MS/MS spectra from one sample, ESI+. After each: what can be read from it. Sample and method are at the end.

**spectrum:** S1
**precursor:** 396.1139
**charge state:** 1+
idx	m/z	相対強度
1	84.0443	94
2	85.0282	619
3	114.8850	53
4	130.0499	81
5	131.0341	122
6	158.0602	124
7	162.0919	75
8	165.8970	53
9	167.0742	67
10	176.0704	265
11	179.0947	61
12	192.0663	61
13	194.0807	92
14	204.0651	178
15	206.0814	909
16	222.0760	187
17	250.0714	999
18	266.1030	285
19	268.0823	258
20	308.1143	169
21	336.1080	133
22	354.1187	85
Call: Small ions: 130.0499 C5H8NO3+, 85.0282 C4H5O2+, 84.0443 C4H6NO+. No confident formula. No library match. Elutes at 1.1 min.

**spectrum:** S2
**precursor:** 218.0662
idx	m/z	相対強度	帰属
1	55.0179	99	C3H3O+ (loss of C5H9NO5)
2	55.0542	63	C4H7+ (loss of C4H5NO6)
3	67.0541	297	C5H7+ (loss of C3H5NO6)
4	70.0651	161	C4H8N+ (loss of C4H4O6)
5	71.0490	67	C4H7O+ (loss of C4H5NO5)
6	82.0650	145	C5H8N+ (loss of C3H4O6)
7	83.0490	257	C5H7O+ (loss of C3H5NO5)
8	84.0443	145	C4H6NO+ (loss of C4H6O5)
9	85.0283	89	C4H5O2+ (loss of C4H7NO4)
10	87.0440	112	C4H7O2+ (loss of C4H5NO4)
11	88.0756	50	C4H10NO+ (loss of C4H2O5)
12	90.0549	140	C3H8NO2+ (loss of C5H4O4)
13	94.0650	436	C6H8N+ (loss of C2H4O6)
14	98.0600	127	C5H8NO+ (loss of C3H4O5)
15	98.0964	116
16	108.0807	289
17	110.0600	85	C6H8NO+ (loss of C2H4O5)
18	111.0440	198	C6H7O2+ (loss of C2H5NO4)
19	112.0756	118	C6H10NO+ (loss of C2H2O5)
20	126.0549	95	C6H8NO2+ (loss of C2H4O4)
21	126.0913	615
22	127.0627	274
23	129.0545	47	C6H9O3+ (loss of C2H3NO3)
24	136.0757	119
25	145.0733	51
26	154.0862	999
27	172.0968	621
28	200.0916	68
Call: Best ion formula, uncertain: C8H12NO6+. Elutes at 1.1 min.
Possible structures for C8H11NO6 [M+H]+ (probability): NC(CC1(C(=O)O)CCC(=O)O1)C(=O)O (0.15); 4-aminocyclopentane-1,2,4-tricarboxylic acid, NC1(C(=O)O)CC(C(=O)O)C(C(=O)O)C1 (0.03); not listed (0.82)

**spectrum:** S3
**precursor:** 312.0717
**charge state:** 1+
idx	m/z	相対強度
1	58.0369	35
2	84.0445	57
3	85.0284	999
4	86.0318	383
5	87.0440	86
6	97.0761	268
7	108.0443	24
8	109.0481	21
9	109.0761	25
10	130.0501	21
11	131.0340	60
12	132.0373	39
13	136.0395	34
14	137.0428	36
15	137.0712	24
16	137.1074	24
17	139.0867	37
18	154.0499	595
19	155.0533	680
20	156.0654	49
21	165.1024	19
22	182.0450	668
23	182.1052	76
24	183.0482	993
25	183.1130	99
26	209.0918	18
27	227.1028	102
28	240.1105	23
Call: Best ion formula, uncertain: C13H14NO8+. Elutes at 0.9 min.

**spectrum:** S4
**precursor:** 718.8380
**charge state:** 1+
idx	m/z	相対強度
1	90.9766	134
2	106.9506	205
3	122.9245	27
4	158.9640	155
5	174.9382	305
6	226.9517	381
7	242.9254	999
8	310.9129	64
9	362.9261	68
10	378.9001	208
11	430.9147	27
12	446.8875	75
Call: Reads as salt cluster ion (C10H10O20Na10K+). Elutes at 0.8 min.

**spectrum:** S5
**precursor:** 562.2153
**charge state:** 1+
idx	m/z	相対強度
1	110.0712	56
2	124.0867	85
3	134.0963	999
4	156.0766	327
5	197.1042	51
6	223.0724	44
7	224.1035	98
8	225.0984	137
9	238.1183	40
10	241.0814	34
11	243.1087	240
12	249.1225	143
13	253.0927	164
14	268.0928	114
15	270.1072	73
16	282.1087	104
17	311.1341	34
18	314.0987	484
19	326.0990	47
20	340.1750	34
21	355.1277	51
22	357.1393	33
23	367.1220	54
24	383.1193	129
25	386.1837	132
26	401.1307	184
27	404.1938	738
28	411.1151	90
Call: Losses from the precursor: C6H8O6 to 386.1837. Small ions: 156.0766 C6H10N3O2+, 134.0963 C9H12N+, 124.0867 C6H10N3+, 110.0712 C5H8N3+. No confident formula. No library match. Elutes at 1.2 min.

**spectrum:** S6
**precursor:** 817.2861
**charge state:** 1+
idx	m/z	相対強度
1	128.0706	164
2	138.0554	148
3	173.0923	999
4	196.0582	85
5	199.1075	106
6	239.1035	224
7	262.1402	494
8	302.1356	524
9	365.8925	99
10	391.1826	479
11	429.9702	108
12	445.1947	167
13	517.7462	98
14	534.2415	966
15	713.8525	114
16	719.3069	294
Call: Losses from the precursor: H3PO4 to 719.3069. Small ions: 173.0923 C7H13N2O3+, 128.0706 C6H10NO2+. No confident formula. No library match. Elutes at 1.2 min.

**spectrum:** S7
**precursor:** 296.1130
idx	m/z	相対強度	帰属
1	85.0282	25
2	119.0728	42
3	130.0652	33
4	146.0600	67	C9H8NO+ (loss of C5H10O5)
5	147.0677	78
6	158.0597	42	C10H8NO+ (loss of C4H10O5)
7	160.0756	95	C10H10NO+ (loss of C4H8O5)
8	162.0555	32
9	162.0914	74	C10H12NO+ (loss of C4H6O5)
10	164.0704	108	C9H10NO2+ (loss of C5H8O4)
11	166.0866	30
12	170.0606	35
13	174.0549	54	C10H8NO2+ (loss of C4H10O4)
14	186.0551	126	C11H8NO2+ (loss of C3H10O4)
15	188.0707	150	C11H10NO2+ (loss of C3H8O4)
16	190.0501	92	C10H8NO3+ (loss of C4H10O3)
17	190.0865	59	C11H12NO2+ (loss of C3H6O4)
18	191.0578	30
19	192.0656	26
20	204.0657	140	C11H10NO3+ (loss of C3H8O3)
21	206.0812	169	C11H12NO3+ (loss of C3H6O3)
22	214.0503	41	C12H8NO3+ (loss of C2H10O3)
23	216.0662	46
24	218.0452	140	C11H8NO4+ (loss of C3H10O2)
25	232.0609	999	C12H10NO4+ (loss of C2H8O2)
26	234.0766	714	C12H12NO4+ (loss of C2H6O2)
27	260.0558	779
28	278.0667	209
Call: C14H18NO6+; most likely C14H17NO6 as [M+H]+. No structure assigned. Elutes at 0.9 min.
Possible structures for C14H17NO6 [M+H]+ (probability): 2-[[(1R)-1-carboxy-2-phenylethyl]amino]pentanedioic acid, O=C(O)CCC(NC(Cc1ccccc1)C(=O)O)C(=O)O (0.35); not listed (0.65)

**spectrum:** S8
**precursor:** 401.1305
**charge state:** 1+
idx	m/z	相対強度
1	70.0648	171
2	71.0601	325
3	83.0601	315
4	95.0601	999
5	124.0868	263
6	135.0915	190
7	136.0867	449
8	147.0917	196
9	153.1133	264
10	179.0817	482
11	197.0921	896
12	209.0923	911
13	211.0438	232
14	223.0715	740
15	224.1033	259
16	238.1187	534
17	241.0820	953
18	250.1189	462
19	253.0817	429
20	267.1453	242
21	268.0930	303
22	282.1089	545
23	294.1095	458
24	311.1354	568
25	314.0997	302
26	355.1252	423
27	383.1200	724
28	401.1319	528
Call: Losses from the precursor: H2O to 383.1200, CH2O2 to 355.1252. Formula candidates: C15H21N4O9+ (95% of fragment height); C16H17N8O5+ (100% of fragment height). Top candidate: [M+H]+ of C15H20N4O9. Assuming C15H21N4O9+: fragment formulas: 383.1200 C15H19N4O8+, 355.1252 C14H19N4O7+, 311.1354 C13H19N4O5+, 282.1089 C12H16N3O5+, 268.0930 C11H14N3O5+, 267.1453 C12H19N4O3+, 253.0817 C11H13N2O5+, 250.1189 C12H16N3O3+, 241.0820 C10H13N2O5+, 238.1187 C11H16N3O3+, 224.1033 C10H14N3O3+, 223.0715 C10H11N2O4+, 211.0438 C6H11O8+, 209.0923 C10H13N2O3+, 197.0921 C9H13N2O3+, 179.0817 C9H11N2O2+, 153.1133 C7H13N4+, 147.0917 C9H11N2+, 136.0867 C7H10N3+, 135.0915 C8H11N2+, 124.0868 C6H10N3+, 95.0601 C5H7N2+, 83.0601 C4H7N2+, 71.0601 C3H7N2+, 70.0648 C4H8N+. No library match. Elutes at 1.2 min.

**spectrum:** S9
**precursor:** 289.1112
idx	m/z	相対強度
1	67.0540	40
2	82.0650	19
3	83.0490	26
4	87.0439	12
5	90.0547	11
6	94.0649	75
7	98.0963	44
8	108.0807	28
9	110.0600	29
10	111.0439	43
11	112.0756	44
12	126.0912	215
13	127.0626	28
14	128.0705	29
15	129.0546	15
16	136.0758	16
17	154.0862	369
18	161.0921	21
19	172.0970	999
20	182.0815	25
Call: Best ion formula, uncertain: C12H18NO7+. What was isolated is the M+1 isotope of that ion. Elutes at 1.2 min.

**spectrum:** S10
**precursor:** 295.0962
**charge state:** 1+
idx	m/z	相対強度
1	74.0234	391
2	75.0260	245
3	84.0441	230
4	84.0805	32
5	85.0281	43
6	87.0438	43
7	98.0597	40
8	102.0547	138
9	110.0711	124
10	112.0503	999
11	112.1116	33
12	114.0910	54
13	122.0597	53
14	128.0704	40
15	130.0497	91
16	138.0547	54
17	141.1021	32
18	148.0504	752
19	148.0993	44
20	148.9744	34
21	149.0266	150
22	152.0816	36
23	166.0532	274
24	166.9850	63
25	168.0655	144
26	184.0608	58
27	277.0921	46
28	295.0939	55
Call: Possibly a dimer of the ion at 148.0504. Losses from the precursor: C5H7NO3 to 166.0532. Small ions: 138.0547 C7H8NO2+, 130.0497 C5H8NO3+, 122.0597 C7H8NO+, 114.0910 C6H12NO+, 112.0503 C4H6N3O+, 110.0711 C5H8N3+, 102.0547 C4H8NO2+, 84.0441 C4H6NO+, 74.0234 C2H4NO2+. Possible markers: 84.0441 (glutamate or glutamine fragment). No confident formula. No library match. Elutes at 0.9 min.

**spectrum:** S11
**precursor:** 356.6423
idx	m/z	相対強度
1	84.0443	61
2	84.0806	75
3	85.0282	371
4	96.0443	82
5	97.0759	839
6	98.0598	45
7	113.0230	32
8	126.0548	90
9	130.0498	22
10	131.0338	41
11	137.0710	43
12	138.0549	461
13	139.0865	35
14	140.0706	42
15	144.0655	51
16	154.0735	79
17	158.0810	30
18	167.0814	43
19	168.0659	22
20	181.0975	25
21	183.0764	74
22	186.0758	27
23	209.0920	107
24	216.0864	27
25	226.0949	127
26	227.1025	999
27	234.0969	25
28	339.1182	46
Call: Small ions: 144.0655 C6H10NO3+, 138.0549 C7H8NO2+, 126.0548 C6H8NO2+, 97.0759 C5H9N2+, 96.0443 C5H6NO+, 85.0282 C4H5O2+, 84.0806 C5H10N+, 84.0443 C4H6NO+. No confident formula. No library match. Elutes at 1.2 min.

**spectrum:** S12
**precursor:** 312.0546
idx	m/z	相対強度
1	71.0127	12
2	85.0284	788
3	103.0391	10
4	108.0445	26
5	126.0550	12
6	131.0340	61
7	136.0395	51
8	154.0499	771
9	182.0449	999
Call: Small ions: 154.0499 C7H8NO3+, 131.0340 C5H7O4+, 85.0284 C4H5O2+. Formula candidates: C13H14NO6S+ (100% of fragment height). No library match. Elutes at 1.0 min.

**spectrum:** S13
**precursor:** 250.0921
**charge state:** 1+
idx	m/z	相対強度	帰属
1	56.0493	378	C3H6N+ (loss of C6H10O7)
2	58.0649	402	C3H8N+ (loss of C6H8O7)
3	68.0492	254	C4H6N+ (loss of C5H10O7)
4	70.0285	658	C3H4NO+ (loss of C6H12O6)
5	70.0649	510	C4H8N+ (loss of C5H8O7)
6	72.0441	482	C3H6NO+ (loss of C6H10O6)
7	84.0442	999	C4H6NO+ (loss of C5H10O6)
8	85.0282	401	C4H5O2+ (loss of C5H11NO5)
9	86.0598	537	C4H8NO+ (loss of C5H8O6)
10	90.0547	841	C3H8NO2+ (loss of C6H8O5)
11	96.0442	257	C5H6NO+ (loss of C4H10O6)
12	97.0282	574	C5H5O2+ (loss of C4H11NO5)
13	98.0598	677	C5H8NO+ (loss of C4H8O6)
14	99.0438	347	C5H7O2+ (loss of C4H9NO5)
15	102.0548	446	C4H8NO2+ (loss of C5H8O5)
16	114.0547	484	C5H8NO2+ (loss of C4H8O5)
17	116.0163	530
18	116.0704	347	C5H10NO2+ (loss of C4H6O5)
19	121.0759	427
20	124.0754	254	C7H10NO+ (loss of C2H6O6)
21	126.0548	725	C6H8NO2+ (loss of C3H8O5)
22	130.0498	263	C5H8NO3+ (loss of C4H8O4)
23	140.0706	364	C7H10NO2+ (loss of C2H6O5)
24	162.0218	587
25	168.0656	355	C8H10NO3+ (loss of CH6O4)
26	186.0760	274	C8H12NO4+ (loss of CH2O2 + H2O)
27	204.0868	410	C8H14NO5+ (loss of CH2O2)
28	206.0815	301
Call: [M+H]+ of C9H15NO7; a weak lead is CC(O)C(NC(CCC(=O)O)C(=O)O)C(=O)O or something close to it. Elutes at 0.9 min.
Possible structures for C9H15NO7 [M+H]+ (probability): CC(O)C(NC(CCC(=O)O)C(=O)O)C(=O)O (0.26); CC(N=CC1(O)OCC(O)C(O)C1O)C(=O)O (0.04); not listed (0.70)

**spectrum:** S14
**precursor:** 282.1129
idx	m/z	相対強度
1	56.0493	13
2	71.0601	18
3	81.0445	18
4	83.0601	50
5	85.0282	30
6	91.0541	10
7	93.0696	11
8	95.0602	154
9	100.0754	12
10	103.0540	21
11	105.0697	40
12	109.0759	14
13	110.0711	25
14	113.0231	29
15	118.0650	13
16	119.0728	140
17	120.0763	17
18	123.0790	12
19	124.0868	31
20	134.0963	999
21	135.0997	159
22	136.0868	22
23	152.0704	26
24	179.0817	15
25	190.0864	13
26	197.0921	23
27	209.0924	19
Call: Small ions: 134.0963 C9H12N+, 95.0602 C5H7N2+. No confident formula. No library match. Elutes at 1.2 min.

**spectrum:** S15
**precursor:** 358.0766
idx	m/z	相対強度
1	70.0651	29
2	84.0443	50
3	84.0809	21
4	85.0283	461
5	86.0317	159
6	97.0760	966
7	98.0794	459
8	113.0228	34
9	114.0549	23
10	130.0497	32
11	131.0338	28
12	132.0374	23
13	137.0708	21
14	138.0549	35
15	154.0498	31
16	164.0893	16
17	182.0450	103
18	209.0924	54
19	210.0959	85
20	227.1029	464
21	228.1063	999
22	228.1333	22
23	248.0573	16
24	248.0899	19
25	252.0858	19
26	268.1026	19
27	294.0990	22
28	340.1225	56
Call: Losses from the precursor: C6H8O6 to 182.0450. Small ions: 97.0760 C5H9N2+, 85.0283 C4H5O2+. No confident formula. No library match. Elutes at 1.2 min.

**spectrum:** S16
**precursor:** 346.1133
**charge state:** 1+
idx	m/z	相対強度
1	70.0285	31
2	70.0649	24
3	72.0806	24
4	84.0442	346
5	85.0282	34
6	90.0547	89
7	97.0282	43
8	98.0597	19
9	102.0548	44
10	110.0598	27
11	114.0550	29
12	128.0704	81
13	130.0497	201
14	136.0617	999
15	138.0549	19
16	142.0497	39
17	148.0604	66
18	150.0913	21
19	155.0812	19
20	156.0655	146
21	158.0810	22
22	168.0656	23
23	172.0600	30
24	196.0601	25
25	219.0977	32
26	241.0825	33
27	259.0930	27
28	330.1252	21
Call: Small ions: 156.0655 C7H10NO3+, 148.0604 C5H10NO4+, 136.0617 C5H6N5+, 130.0497 C5H8NO3+, 128.0704 C6H10NO2+, 90.0547 C3H8NO2+, 84.0442 C4H6NO+. Possible markers: 136.0617 (protonated adenine), 84.0442 (glutamate or glutamine fragment). No confident formula. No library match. Elutes at 1.1 min.

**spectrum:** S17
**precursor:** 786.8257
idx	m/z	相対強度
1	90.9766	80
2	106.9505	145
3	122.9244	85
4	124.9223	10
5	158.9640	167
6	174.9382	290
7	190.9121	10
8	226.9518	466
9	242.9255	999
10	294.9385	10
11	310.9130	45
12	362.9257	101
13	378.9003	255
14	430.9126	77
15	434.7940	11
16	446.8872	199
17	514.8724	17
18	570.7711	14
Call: Reads as salt cluster ion (C11H7O18F6Na9K+). Elutes at 0.8 min.

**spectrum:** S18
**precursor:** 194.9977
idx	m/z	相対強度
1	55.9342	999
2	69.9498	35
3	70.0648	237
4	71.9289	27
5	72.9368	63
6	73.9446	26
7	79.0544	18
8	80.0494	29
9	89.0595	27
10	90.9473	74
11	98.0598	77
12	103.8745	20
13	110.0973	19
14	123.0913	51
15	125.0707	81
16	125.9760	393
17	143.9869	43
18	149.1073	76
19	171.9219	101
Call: Likely inorganic or metal-containing ion. Elutes at 1.0 min.

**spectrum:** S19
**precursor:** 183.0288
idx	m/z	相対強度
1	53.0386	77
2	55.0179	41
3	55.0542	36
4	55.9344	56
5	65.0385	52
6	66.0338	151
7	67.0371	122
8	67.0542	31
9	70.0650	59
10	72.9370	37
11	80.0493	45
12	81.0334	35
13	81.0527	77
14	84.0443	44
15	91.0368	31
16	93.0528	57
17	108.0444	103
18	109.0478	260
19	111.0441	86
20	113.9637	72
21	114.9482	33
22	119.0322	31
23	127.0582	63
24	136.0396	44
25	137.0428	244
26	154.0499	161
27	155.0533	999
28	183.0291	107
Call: Best ion formula, uncertain: C8H7O5+. Some main peaks are unassigned, so the spectrum may be mixed. Elutes at 1.0 min.

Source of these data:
Species: Amycolatopsis japonicum
MS platform: Orbitrap ID-X
Preparation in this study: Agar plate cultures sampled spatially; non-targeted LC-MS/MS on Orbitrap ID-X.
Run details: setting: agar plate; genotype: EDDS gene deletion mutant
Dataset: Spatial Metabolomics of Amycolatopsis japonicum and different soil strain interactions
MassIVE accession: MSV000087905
